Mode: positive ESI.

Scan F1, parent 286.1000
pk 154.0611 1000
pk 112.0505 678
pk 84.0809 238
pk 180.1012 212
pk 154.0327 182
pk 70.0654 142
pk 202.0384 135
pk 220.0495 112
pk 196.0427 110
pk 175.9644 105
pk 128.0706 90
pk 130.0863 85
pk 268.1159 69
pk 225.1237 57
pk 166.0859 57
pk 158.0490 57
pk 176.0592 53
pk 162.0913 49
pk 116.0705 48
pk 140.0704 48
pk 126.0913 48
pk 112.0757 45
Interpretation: Small ions: 130.0863 C6H12NO2+, 128.0706 C6H10NO2+, 112.0505 C4H6N3O+, 84.0809 C5H10N+, 70.0654 C4H8N+. RT = 31 s

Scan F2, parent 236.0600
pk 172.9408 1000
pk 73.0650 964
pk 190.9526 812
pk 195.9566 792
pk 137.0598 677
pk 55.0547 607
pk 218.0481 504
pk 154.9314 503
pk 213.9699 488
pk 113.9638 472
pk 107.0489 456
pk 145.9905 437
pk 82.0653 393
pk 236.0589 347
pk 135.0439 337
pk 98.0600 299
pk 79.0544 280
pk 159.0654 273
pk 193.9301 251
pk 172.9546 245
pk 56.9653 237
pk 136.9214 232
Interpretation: Small ions: 159.0654 C7H11O4+, 107.0489 C7H7O+, 98.0600 C5H8NO+, 82.0653 C5H8N+, 79.0544 C6H7+, 73.0650 C4H9O+, 55.0547 C4H7+. RT = 42 s

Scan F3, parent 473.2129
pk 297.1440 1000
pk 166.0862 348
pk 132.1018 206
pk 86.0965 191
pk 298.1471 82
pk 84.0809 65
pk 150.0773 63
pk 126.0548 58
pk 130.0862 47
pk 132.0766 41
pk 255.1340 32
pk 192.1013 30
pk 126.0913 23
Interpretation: Small ions: 150.0773 C6H8N5+, 132.1018 C6H14NO2+, 126.0548 C6H8NO2+, 86.0965 C5H12N+, 84.0809 C5H10N+. RT = 27 s

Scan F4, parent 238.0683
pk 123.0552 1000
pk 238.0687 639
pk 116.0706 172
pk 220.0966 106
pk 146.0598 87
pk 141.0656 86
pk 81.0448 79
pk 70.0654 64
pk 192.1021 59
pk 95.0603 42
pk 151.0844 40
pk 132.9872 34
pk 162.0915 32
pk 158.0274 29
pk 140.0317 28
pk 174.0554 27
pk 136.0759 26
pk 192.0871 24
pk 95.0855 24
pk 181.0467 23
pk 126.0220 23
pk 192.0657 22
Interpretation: Small ions: 116.0706 C5H10NO2+, 81.0448 C4H5N2+, 70.0654 C4H8N+. Candidate ion formulas, none certain: C7H16N3O2S2+, score 0.19. RT = 28 s

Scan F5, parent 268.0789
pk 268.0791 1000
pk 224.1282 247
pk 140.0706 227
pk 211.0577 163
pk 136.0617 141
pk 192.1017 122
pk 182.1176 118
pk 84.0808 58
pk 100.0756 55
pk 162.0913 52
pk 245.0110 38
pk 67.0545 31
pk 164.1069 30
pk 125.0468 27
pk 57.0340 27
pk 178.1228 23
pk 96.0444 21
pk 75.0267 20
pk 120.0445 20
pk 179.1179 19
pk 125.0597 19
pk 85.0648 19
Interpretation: Best ion formula, uncertain: C10H15NNaO6+. This ion alone may not settle the call. RT = 36 s

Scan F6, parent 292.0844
pk 126.0219 1000 <C2H8NO3S+>
pk 139.0753 260 <C8H11O2+>
pk 95.0855 225 <C7H11+>
pk 111.0805 221 <C7H11O+>
pk 141.0909 204 <C8H13O2+>
pk 236.0579 183 <C8H14NO5S+ (loss of C3H4O)>
pk 186.0761 125 <C8H12NO4+>
pk 107.0493 121 <C7H7O+>
pk 135.0441 120 <C8H7O2+>
pk 83.0493 118 <C5H7O+>
pk 93.0701 103 <C7H9+>
pk 292.0846 89 <precursor>
pk 232.0644 89 <C9H14NO4S+ (loss of C2H4O2)>
pk 167.0702 85 <C9H11O3+>
pk 111.0439 80 <C6H7O2+>
pk 168.0474 69 <C8H10NOS+>
pk 161.0707 67
pk 88.0395 67 <C3H6NO2+>
pk 246.0979 66 <C10H16NO6+ (loss of CH2S)>
pk 55.0547 66 <C4H7+>
pk 188.9246 65
pk 217.0890 65 <C10H17O3S+ (loss of CHNO3)>
Interpretation: Best ion formula, uncertain: C11H18NO6S+. Confidence 0.80. RT = 38 s

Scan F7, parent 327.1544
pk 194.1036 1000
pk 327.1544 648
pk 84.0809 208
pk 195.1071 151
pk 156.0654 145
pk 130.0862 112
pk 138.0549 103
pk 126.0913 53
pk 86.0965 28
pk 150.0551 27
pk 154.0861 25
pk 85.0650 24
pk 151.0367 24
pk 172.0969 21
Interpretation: Small ions: 156.0654 C7H10NO3+, 138.0549 C7H8NO2+, 130.0862 C6H12NO2+, 126.0913 C7H12NO+, 84.0809 C5H10N+. RT = 29 s

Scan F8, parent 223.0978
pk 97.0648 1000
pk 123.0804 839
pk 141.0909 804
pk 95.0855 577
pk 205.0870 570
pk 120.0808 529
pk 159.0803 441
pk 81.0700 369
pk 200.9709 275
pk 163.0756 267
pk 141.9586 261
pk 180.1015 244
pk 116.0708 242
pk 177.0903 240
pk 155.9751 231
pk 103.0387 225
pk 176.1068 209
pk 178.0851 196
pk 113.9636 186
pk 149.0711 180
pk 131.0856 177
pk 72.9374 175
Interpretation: Precursor loses H2O to 205.0870. Small ions: 141.0909 C8H13O2+, 131.0856 C10H11+, 123.0804 C8H11O+, 120.0808 C8H10N+, 116.0708 C5H10NO2+, 103.0387 C4H7O3+, 97.0648 C6H9O+, 95.0855 C7H11+, 81.0700 C6H9+. RT = 40 s

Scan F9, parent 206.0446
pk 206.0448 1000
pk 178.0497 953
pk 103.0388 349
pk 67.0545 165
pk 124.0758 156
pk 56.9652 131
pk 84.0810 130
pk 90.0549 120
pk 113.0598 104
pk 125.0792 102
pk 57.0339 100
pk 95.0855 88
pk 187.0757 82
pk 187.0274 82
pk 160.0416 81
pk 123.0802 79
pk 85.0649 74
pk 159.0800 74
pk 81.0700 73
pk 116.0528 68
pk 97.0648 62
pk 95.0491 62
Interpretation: [M+H]+ of C10H7NO4; best candidate, uncertain: xanthurenic acid, O=C(O)c1cc(O)c2cccc(O)c2n1. RT = 39 s

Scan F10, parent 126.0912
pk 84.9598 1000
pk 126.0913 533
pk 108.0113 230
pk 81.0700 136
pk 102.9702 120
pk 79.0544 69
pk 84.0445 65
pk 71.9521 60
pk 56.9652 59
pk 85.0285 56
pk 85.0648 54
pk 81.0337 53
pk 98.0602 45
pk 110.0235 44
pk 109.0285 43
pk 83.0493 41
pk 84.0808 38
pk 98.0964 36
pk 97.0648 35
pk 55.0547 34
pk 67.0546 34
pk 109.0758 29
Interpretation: The ion is C7H12NO+. Some main peaks are unassigned, so the spectrum may be mixed. RT = 36 s

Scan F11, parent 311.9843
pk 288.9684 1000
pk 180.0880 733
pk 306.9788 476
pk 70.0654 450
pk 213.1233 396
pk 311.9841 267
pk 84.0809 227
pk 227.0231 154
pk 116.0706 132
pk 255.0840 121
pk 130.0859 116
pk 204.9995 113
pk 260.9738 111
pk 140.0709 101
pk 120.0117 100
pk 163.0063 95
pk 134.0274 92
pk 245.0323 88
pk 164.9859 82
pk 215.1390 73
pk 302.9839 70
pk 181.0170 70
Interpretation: Small ions: 84.0809 C5H10N+, 70.0654 C4H8N+. RT = 41 s

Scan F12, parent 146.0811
pk 76.0395 1000 <C2H6NO2+ (loss of C4H6O)>
pk 71.0495 523 <C4H7O+ (loss of C2H5NO2)>
pk 84.0445 117 <C4H6NO+ (loss of C2H6O2)>
pk 123.9643 101
pk 130.0499 82 <C5H8NO3+ (loss of CH4)>
pk 100.0757 62 <C5H10NO+ (loss of CH2O2)>
pk 84.0809 59 <C5H10N+ (loss of CH2O3)>
pk 122.0192 54
pk 86.0601 45 <C4H8NO+ (loss of C2H4O2)>
pk 128.9507 40
pk 87.0441 38
pk 69.0702 37
pk 128.0706 31
pk 146.0809 30 <precursor>
pk 100.0212 26
pk 118.0651 25
pk 72.0811 25
pk 53.0027 22
pk 86.0965 21
pk 64.9276 21
pk 100.1121 21
pk 121.9664 20
Interpretation: [M+H]+ of C6H11NO3; best candidate, uncertain: N-Isobutyrylglycine, CC(C)C(=O)NCC(=O)O. Likely class: Carboxylic acids and derivatives. Confidence 0.64. RT = 29 s.
Possible structures for C6H11NO3 [M+H]+ (probability): N-Isobutyrylglycine, CC(C)C(=O)NCC(=O)O (0.64); N-butyrylglycine, CCCC(=O)NCC(=O)O (0.11); other (0.25)

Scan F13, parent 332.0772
pk 148.0040 1000 <C2H7NNaO3S+>
pk 84.0809 791 <C5H10N+>
pk 314.0663 694 <C11H17NNaO6S+ (loss of H2O)>
pk 207.0623 545 <C9H12NaO4+>
pk 85.0287 479 <C4H5O2+>
pk 332.0797 381 <precursor>
pk 155.0680 276 <C6H12NaO3+>
pk 210.1125 254
pk 308.8984 251
pk 130.0500 233 <C5H8NO3+>
pk 213.0762 232 <C10H13O5+>
pk 290.9663 230
pk 72.0811 220 <C4H10N+>
pk 218.8686 216
pk 288.9694 213
pk 88.0394 209 <C3H6NO2+>
pk 128.0707 208 <C6H10NO2+>
pk 289.1376 208
pk 315.1340 161
pk 145.0495 114 <C6H9O4+>
pk 70.0654 113 <C4H8N+>
pk 306.9796 106
Interpretation: Best ion formula, uncertain: C11H19NNaO7S+. Confidence 0.55. RT = 42 s

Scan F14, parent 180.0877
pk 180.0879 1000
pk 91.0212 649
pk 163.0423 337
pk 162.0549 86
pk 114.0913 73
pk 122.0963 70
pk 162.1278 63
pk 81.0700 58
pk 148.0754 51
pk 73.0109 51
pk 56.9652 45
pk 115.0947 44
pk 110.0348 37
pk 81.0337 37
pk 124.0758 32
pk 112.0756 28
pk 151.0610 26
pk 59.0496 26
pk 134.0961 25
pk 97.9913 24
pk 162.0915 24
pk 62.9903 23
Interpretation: Best ion formula, uncertain: C7H10N5O+. The call may need more than this one scan. RT = 31 s

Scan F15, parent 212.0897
pk 212.0901 1000 <precursor>
pk 194.0788 411 <C8H13NNaO3+ (loss of H2O)>
pk 112.0393 313 <C5H6NO2+>
pk 70.0654 265 <C4H8N+>
pk 101.0597 205 <C5H9O2+>
pk 126.0913 204 <C7H12NO+ (loss of CH3NaO3)>
pk 137.0576 142 <C6H10NaO2+ (loss of C2H5NO2)>
pk 133.0317 140
pk 84.0809 122 <C5H10N+>
pk 152.0704 112 <C8H10NO2+ (loss of H5NaO2)>
pk 126.0550 110 <C6H8NO2+ (loss of C2H7NaO2)>
pk 55.0547 108 <C4H7+>
pk 124.0869 98
pk 87.0441 95 <C4H7O2+>
pk 184.0967 73
pk 98.0213 63 <C2H5NNaO2+>
pk 193.9299 56
pk 166.0976 55
pk 116.0705 54 <C5H10NO2+ (loss of C3H5NaO2)>
pk 83.0493 52 <C5H7O+>
pk 166.0848 50 <C7H13NNaO2+ (loss of CH2O2)>
pk 189.0075 47
Interpretation: Ion C8H15NNaO4+, likely [M+Na]+ of C8H15NO4; structure open. This ion alone may not settle the call. Confidence 0.80. RT = 27 s

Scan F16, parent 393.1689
pk 85.0285 1000 <C4H5O2+>
pk 393.1691 509 <precursor>
pk 171.0652 443 <C8H11O4+>
pk 203.0376 103 <C8H11O4S+>
pk 60.0813 99 <C3H10N+>
pk 144.1026 40 <C7H14NO2+>
pk 130.0501 38
pk 130.0866 32
pk 84.0811 29
pk 292.0849 29
pk 162.0220 29
pk 264.1267 27
pk 76.0217 27
pk 179.0485 23
pk 70.0655 23
Interpretation: Ion C16H29N2O7S+, likely [M+H]+ of C16H28N2O7S; structure open. Likely class: Carboxylic acids and derivatives. Confidence 0.82. RT = 41 s.
Possible structures for C16H28N2O7S [M+H]+ (probability): CC(=O)NC(CSC(C)CC(=O)OC(CC(=O)[O-])C[N+](C)(C)C)C(=O)O (in silico) (0.15); CC(=O)NC(CSCC(C)C(=O)OC(CC(=O)[O-])C[N+](C)(C)C)C(=O)O (in silico) (0.04); other (0.81)

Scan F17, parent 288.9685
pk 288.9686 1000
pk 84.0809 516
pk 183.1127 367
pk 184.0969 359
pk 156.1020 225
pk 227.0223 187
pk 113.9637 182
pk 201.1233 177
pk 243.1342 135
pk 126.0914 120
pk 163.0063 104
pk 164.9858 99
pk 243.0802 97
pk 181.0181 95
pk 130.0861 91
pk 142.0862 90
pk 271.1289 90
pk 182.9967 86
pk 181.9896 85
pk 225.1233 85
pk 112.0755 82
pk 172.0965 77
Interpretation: Small ions: 84.0809 C5H10N+. RT = 41 s

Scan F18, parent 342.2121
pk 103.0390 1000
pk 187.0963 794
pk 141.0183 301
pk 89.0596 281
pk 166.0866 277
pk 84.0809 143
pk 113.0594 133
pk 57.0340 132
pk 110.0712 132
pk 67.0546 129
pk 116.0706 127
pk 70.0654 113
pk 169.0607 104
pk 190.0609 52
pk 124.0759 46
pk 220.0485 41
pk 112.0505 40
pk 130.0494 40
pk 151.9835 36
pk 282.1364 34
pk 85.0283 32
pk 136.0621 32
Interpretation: Small ions: 169.0607 C7H9N2O3+, 141.0183 C6H5O4+, 116.0706 C5H10NO2+, 113.0594 C6H9O2+, 110.0712 C5H8N3+, 103.0390 C4H7O3+, 89.0596 C4H9O2+, 84.0809 C5H10N+, 70.0654 C4H8N+, 67.0546 C5H7+, 57.0340 C3H5O+. RT = 36 s

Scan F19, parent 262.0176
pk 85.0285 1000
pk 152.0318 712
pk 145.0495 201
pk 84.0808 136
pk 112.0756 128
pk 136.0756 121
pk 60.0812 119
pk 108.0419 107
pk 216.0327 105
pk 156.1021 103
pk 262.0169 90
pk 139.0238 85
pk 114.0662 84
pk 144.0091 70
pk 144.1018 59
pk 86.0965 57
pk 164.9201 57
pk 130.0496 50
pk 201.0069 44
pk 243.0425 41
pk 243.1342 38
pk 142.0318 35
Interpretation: Small ions: 60.0812 C3H10N+. Candidate ion formulas, none certain: C7H13NNaO4S2+, score 0.17. RT = 25 s

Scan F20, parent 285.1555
pk 285.1555 1000 <precursor>
pk 153.0406 757 <C5H5N4O2+>
pk 180.1135 571 <C9H14N3O+>
pk 122.0712 537 <C6H8N3+>
pk 70.0654 335 <C4H8N+>
pk 243.1452 301 <C10H19N4O3+ (loss of C2H2O)>
pk 156.0588 260
pk 116.0705 166 <C5H10NO2+>
pk 128.0819 153 <C5H10N3O+>
pk 58.0656 127 <C3H8N+>
pk 84.0808 120 <C5H10N+>
pk 267.1466 99
pk 158.0812 83 <C7H12NO3+>
pk 152.0556 82
pk 112.0758 74 <C6H10NO+>
pk 130.0863 69 <C6H12NO2+>
pk 154.0611 66 <C6H8N3O2+>
pk 151.0620 58 <C6H7N4O+>
pk 112.0505 57 <C4H6N3O+>
pk 198.1236 55 <C9H16N3O2+ (loss of C3H5NO2)>
pk 152.1179 48 <C8H14N3+>
pk 128.0708 47 <C6H10NO2+>
Interpretation: Ion C12H21N4O4+, likely [M+H]+ of C12H20N4O4; structure open. Likely class: Carboxylic acids and derivatives. Confidence 0.76. RT = 26 s

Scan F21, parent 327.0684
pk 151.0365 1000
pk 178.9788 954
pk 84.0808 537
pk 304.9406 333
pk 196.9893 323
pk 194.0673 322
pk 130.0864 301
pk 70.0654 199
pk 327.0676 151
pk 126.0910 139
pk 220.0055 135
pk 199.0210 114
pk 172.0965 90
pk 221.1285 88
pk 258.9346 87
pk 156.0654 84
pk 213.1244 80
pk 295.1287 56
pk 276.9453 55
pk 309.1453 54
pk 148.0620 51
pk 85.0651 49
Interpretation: Precursor loses C6H8O6 to 151.0365. Small ions: 156.0654 C7H10NO3+, 126.0910 C7H12NO+, 84.0808 C5H10N+, 70.0654 C4H8N+. RT = 40 s

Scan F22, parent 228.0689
pk 133.0317 1000 <C5H9O2S+ (loss of C5H5NO)>
pk 116.0706 366 <C5H10NO2+>
pk 84.0445 171 <C4H6NO+>
pk 212.0917 157
pk 70.0654 156 <C4H8N+>
pk 87.0263 153 <C4H7S+>
pk 135.0440 91 <C8H7O2+ (loss of C2H7NOS)>
pk 228.0687 89 <precursor>
pk 61.0111 78 <C2H5S+>
pk 184.0967 76 <C9H14NO3+ (loss of CS)>
pk 107.0491 72 <C7H7O+>
pk 76.0395 46 <C2H6NO2+>
pk 182.0803 41 <C9H12NO3+ (loss of CH2S)>
pk 181.0968 39
pk 85.0285 39
pk 79.0544 37
pk 212.1258 31
pk 117.0740 28
pk 84.0809 27
pk 105.0367 26
pk 134.0352 25
pk 96.0445 20
Interpretation: Best ion formula, uncertain: C10H14NO3S+. The call may need more than this one scan. Confidence 0.68. RT = 34 s.
Possible structures for C10H14NO3S [M]+ (probability): CSCCC(C(=O)O)[n+]1cccc(O)c1 (in silico) (0.13); other (0.87)

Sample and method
Sample origin: Mus musculus
MS platform: Q Exactive
Treatment: control (no sleep deprivation)
Health: healthy
Material: serum
Extract: methanol-water (4:1)
Strain: C57BL/6N
Method: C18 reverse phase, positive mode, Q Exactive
Title: ONR Primary - plasma
Keywords: sleep, GNPS, plasma, metabolomics
